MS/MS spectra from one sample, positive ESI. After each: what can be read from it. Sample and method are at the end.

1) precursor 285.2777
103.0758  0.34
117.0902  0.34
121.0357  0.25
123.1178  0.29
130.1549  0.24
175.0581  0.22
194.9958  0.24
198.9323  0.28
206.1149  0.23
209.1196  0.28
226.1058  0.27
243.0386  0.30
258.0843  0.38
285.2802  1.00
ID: Best ion formula, uncertain: C18H37O2+. This scan alone may not settle the call. Much of the strong signal is not assigned to this ion. tR 162 s.

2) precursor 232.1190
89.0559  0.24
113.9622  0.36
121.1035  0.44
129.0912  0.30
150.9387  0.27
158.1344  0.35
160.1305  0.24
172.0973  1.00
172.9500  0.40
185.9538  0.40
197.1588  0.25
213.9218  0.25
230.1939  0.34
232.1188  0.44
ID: Best ion formula, uncertain: C10H18NO5+. This scan alone may not settle the call. Much of the strong signal is not assigned to this ion. tR 164 s.

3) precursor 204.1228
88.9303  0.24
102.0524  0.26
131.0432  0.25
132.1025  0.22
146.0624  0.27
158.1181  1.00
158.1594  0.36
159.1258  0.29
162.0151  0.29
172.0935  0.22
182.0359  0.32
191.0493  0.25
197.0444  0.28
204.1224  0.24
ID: Best ion formula, uncertain: C9H18NO4+. Much of the strong signal is not assigned to this ion. tR 165 s.

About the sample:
Sample origin: Homo sapiens
Acquired on: maXis
Sample: material: skin swab, Foot; time: week 0; method: C18 positive ESI, maXis Q-TOF; clinical group: healthy; treatment: personal products before study
Dataset: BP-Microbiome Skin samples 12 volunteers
